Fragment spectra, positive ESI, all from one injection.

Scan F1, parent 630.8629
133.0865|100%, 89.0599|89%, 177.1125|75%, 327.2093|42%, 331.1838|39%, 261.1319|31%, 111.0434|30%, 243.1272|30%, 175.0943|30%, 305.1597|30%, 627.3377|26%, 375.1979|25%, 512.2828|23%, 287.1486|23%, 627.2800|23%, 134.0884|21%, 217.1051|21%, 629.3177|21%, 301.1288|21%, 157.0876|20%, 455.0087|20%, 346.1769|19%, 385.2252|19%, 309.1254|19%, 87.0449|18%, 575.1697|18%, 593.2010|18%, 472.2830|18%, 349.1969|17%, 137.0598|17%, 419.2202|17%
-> Fragments with one fitting formula: 137.0598 C8H9O2+, 89.0599 C4H9O2+. Elutes at 240 s.

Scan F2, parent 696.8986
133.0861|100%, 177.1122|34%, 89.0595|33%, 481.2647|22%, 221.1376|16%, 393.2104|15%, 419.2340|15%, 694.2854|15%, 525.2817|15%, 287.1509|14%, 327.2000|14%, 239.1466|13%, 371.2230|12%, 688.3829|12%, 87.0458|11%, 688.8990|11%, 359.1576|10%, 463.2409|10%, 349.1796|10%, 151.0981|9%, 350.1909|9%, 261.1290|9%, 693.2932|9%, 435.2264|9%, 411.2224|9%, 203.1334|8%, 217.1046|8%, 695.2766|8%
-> Fragments with one fitting formula: 151.0981 C7H11N4+, 133.0861 C6H13O3+, 89.0595 C4H9O2+. Elutes at 244 s.

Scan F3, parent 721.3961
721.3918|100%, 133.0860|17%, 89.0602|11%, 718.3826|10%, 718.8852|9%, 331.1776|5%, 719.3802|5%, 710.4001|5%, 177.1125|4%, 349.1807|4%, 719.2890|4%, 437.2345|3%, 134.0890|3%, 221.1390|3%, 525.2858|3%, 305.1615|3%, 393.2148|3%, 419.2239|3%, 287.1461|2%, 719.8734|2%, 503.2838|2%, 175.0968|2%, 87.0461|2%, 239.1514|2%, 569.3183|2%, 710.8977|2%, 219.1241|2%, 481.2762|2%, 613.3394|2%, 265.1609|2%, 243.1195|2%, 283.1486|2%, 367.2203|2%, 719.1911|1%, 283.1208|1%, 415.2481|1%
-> Fragments with one fitting formula: 133.0860 C6H13O3+, 89.0602 C4H9O2+. Elutes at 245 s.

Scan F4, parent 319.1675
148.0757|100% [C9H10NO+], 166.0865|50% [C9H12NO2+], 194.0816|33% [C10H12NO3+], 134.0593|25% [C8H8NO+], 123.0445|23% [C7H7O2+], 149.0801|17%, 135.0663|16%, 106.0637|15%, 120.0807|14% [C8H10N+], 176.0691|14%, 124.0767|13% [C7H10NO+], 195.0865|9%, 107.0722|8%, 136.0739|8%, 167.0912|7%, 259.1390|6%, 150.0948|6%, 93.0687|5%, 285.1552|5%, 181.0636|5%, 187.1096|4%, 231.1505|4%, 137.0831|4%, 189.0580|4%, 199.0817|4%, 91.0552|4%, 143.0477|4%, 196.0829|4%
-> Ion C17H23N2O4+, likely [M+H]+ of C17H22N2O4; structure open. This scan alone may not settle the call. Elutes at 248 s.

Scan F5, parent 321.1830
108.0809|100% [C7H10N+], 136.0758|70% [C8H10NO+], 150.0917|54% [C9H12NO+], 168.1018|28% [C9H14NO2+], 178.0864|21% [C10H12NO2+], 126.0930|21%, 83.0861|17% [C6H11+], 137.0777|12%, 151.0960|11%, 148.0771|10%, 109.0818|8%, 122.0971|7% [C8H12N+], 196.0992|7%, 106.0647|6% [C7H8N+], 79.0562|5%, 84.0869|5%, 149.0828|4%, 261.1584|4%, 107.0774|4%, 166.0883|4%, 233.1642|4%, 124.0935|3%, 179.0885|3%, 134.0608|3%, 150.9149|3%, 194.0805|3%, 93.0562|3%, 124.0768|3%, 134.0970|3%, 129.0204|3%, 133.0953|3%
-> Ion C17H25N2O4+, likely [M+H]+ of C17H24N2O4; structure open. This scan alone may not settle the call. Elutes at 257 s.

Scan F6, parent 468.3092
180.1019|100% [C10H14NO2+], 110.0711|42% [C5H8N3+], 468.3094|39% [C24H42N3O6+ (precursor)], 347.1620|21%, 303.1719|17%, 422.2998|16%, 124.0761|12% [C7H10NO+], 423.3055|12%, 156.0773|11% [C6H10N3O2+], 287.1432|8%, 136.0848|7%, 123.0424|7%, 217.0798|7%, 120.0805|7% [C8H10N+], 168.0666|6% [C8H10NO3+], 209.0797|6%, 325.1505|6%, 341.1473|6%, 194.1040|6%, 260.1077|6%, 146.9450|5%, 351.1037|5%, 240.1466|5%
-> Best ion formula, uncertain: C24H42N3O6+. Elutes at 261 s.

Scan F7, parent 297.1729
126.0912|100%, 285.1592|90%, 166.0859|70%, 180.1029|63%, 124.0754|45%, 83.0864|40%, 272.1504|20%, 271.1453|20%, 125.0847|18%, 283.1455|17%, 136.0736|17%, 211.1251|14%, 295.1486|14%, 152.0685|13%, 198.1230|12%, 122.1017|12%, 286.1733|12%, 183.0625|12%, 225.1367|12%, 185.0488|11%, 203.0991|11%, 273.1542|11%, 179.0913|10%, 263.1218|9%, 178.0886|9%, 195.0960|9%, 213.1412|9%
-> Fragments with one fitting formula: 126.0912 C7H12NO+, 124.0754 C7H10NO+. Elutes at 265 s.

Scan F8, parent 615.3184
492.2484|100%, 202.0835|63% [C10H13NNaO2+], 327.1683|36% [C17H24N2NaO3+], 493.2491|32%, 615.3131|28% [C33H44N4NaO6+ (precursor)], 315.1674|26%, 365.1482|23% [C19H22N2NaO4+], 367.1618|21% [C16H23N4O6+], 595.3505|17%, 148.0725|15%, 190.0867|13% [C11H12NO2+], 490.2278|12%, 491.2332|12% [C32H31N2O3+], 366.1525|10%, 613.2865|8%, 158.0939|7% [C9H13NNa+], 313.1539|7% [C18H21N2O3+], 448.2633|6% [C32H34NO+], 180.1031|6%, 281.1582|6% [C11H22N4NaO3+], 203.0882|6%, 470.2585|5%, 191.0858|5% [C15H11+], 506.2027|4%, 328.1718|4%, 325.1519|4% [C17H22N2NaO3+], 295.1434|4% [C18H19N2O2+], 316.1673|4%, 323.1705|4%, 573.3360|4%, 282.1732|4%, 333.0721|4%, 508.2112|3%, 345.1710|3%, 383.1296|3%, 401.1315|3%
-> Tentatively Urobilinogen, CCC1=C(C)C(Cc2[nH]c(Cc3[nH]c(CC4NC(=O)C(C)=C4CC)c(C)c3CCC(=O)O)c(CCC(=O)O)c2C)NC1=O (C33H44N4O6, [M+Na]+). Likely class: Tetrapyrroles and derivatives. Elutes at 265 s.
Structure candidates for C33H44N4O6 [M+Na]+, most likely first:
  52% Urobilinogen, CCC1=C(C)C(Cc2[nH]c(Cc3[nH]c(CC4NC(=O)C(C)=C4CC)c(C)c3CCC(=O)O)c(CCC(=O)O)c2C)NC1=O
  7% CCC1=C(C)C(Cc2[nH]c(Cc3[nH]c(CC4NC(=O)C(CC)=C4C)c(C)c3CCC(=O)O)c(CCC(=O)O)c2C)NC1=O
  41% none of these

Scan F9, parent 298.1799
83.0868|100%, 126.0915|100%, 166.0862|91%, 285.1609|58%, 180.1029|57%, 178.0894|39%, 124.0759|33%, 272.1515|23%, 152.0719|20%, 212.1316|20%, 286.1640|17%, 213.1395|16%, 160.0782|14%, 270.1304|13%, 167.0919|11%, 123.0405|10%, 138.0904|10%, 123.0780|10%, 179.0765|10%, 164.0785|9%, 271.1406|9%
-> Fragments with one fitting formula: 126.0915 C7H12NO+, 124.0759 C7H10NO+. Elutes at 267 s.

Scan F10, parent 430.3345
430.3333|100% [C27H44NO3+ (precursor)], 128.0704|57% [C6H10NO2+], 161.1324|15% [C12H17+], 100.0756|9% [C5H10NO+], 255.2112|7% [C19H27+], 273.2203|6%, 412.3194|4%, 140.1063|4% [C8H14NO+], 121.1006|3% [C9H13+], 129.0740|3%, 274.2255|3%, 133.1011|2% [C10H13+], 101.0801|2%, 135.1165|2%, 227.1776|2%, 239.0822|2%, 168.1030|2%, 175.1484|2%, 147.1183|2%, 256.2151|2%, 135.0796|2%, 98.0592|2%, 110.0627|2%, 290.1605|2%, 165.0918|2%, 413.3292|2%, 213.1681|1%, 156.1036|1%, 159.1175|1%, 119.0868|1%, 83.0503|1%, 107.0881|1%, 231.0811|1%, 74.9338|1%, 146.0612|1%, 151.1106|1%
-> Ion C27H44NO3+, likely [M+H]+ of C27H43NO3; structure open. Likely class: Steroids and steroid derivatives. Elutes at 269 s.

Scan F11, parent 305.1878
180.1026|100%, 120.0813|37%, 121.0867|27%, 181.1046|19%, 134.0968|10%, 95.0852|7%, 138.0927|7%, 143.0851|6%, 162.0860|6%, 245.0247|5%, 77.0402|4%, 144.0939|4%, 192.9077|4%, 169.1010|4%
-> Fragments with one fitting formula: 134.0968 C9H12N+, 120.0813 C8H10N+, 95.0852 C7H11+. Elutes at 275 s.

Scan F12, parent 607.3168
180.1016|100% [C10H14NO2+], 303.1705|79% [C17H23N2O3+], 317.1502|28% [C17H21N2O4+], 181.1077|16%, 304.1726|8%, 182.0770|8% [C4H12N3O5+], 315.1387|7% [C22H19O2+], 482.2252|7%, 124.0759|6% [C7H10NO+], 164.0699|5% [C9H10NO2+], 301.1478|4%, 357.1819|4%, 138.0923|4%, 347.1608|4%, 182.1062|4%, 287.1360|3%, 166.0875|3%, 168.1015|3%, 318.1496|3%, 484.2371|3%, 485.2473|3%, 464.2273|3%, 348.1702|2%, 324.1325|2%, 480.1983|2%, 442.1620|2%, 359.1504|2%, 470.1653|2%, 571.1739|2%
-> Ion C33H43N4O7+, likely [M+H]+ of C33H42N4O7; structure open. Likely class: Tetrapyrroles and derivatives. Elutes at 279 s.

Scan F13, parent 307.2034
122.0966|100% [C8H12N+], 182.1170|37% [C10H16NO2+], 164.1070|11% [C10H14NO+], 123.1008|10%, 108.0808|7% [C7H10N+], 83.0863|7% [C6H11+], 247.1811|5% [C15H23N2O+ (loss of C2H4O2)], 136.1122|5% [C9H14N+], 109.0891|5%, 126.0912|5% [C7H12NO+], 183.1200|4%, 119.0855|3%, 105.0693|3%, 107.0727|3%, 121.0874|2%
-> Best ion formula, uncertain: C17H27N2O3+. Elutes at 280 s.

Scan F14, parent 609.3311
180.1020|100% [C10H14NO2+], 303.1705|47% [C17H23N2O3+], 181.1065|13%, 484.2417|10%, 304.1728|9%, 317.1493|6% [C17H21N2O4+], 182.0805|5% [C9H12NO3+], 124.0776|5%, 305.1814|4% [C12H25N4O5+], 361.1778|2%, 166.0863|2%
-> Ion C33H45N4O7+, likely [M+H]+ of C33H44N4O7; structure open. Likely class: Tetrapyrroles and derivatives. Elutes at 288 s.
Structure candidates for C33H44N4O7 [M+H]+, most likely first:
  30% CCC1=C(C)C(Cc2[nH]c(Cc3[nH]c(CC4NC(=O)C(C)=C4CCO)c(C)c3CCC(=O)O)c(CCC(=O)O)c2C)NC1=O
  4% CC=C1C(=O)NC(Cc2[nH]c(Cc3[nH]c(=CC4NC(=O)C(C)C4CC)c(=CO)c3CCC(=O)O)c(CCC(=O)O)c2C)C1C
  4% CCC1C(=O)NC(Cc2[nH]c(Cc3[nH]c(C=C4NC(=O)C(C)C4CC)c(C)c3CCC(=O)O)c(CCC(=O)O)c2C)C1=CO
  62% none of these

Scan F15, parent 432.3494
414.3366|100% [C27H44NO2+ (loss of H2O)], 415.3407|24%, 112.0748|20% [C6H10NO+], 273.2205|10% [C19H29O+], 84.0792|8%, 161.1316|7% [C12H17+], 207.1118|7%, 430.3412|6%, 124.1121|6% [C8H14N+], 416.3488|6%, 255.2129|5%, 355.2648|4%, 100.0787|3%, 119.0845|3%, 121.0629|3%, 173.1342|3%, 145.0990|3%, 229.1562|3%, 146.0304|3%, 123.0771|3%, 140.1023|2%, 260.1772|2%, 167.1302|2%, 113.0808|2%, 141.1082|2%, 113.0972|2%, 116.0709|2%, 292.2047|2%, 432.3434|2%
-> Best ion formula, uncertain: C27H46NO3+. This scan alone may not settle the call. Elutes at 288 s.

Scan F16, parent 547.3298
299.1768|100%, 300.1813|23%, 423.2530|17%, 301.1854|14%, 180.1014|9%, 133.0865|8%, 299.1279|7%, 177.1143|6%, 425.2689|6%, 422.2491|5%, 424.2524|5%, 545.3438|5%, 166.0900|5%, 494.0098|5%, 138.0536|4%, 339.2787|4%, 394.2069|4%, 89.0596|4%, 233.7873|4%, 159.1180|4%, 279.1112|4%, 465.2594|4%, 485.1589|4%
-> Ion C32H43N4O4+, likely [M+H]+ of C32H42N4O4; structure open. Elutes at 288 s.

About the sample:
Organism: Homo sapiens
MS platform: maXis
Study design: Stool and serum metabolomes of patients with inflammatory bowel disease (Crohn's disease, ulcerative colitis) and healthy controls were profiled by untargeted LC-MS/MS. The design compares disease groups and sample types to find molecular signatures of Crohn's disease location and severity.
This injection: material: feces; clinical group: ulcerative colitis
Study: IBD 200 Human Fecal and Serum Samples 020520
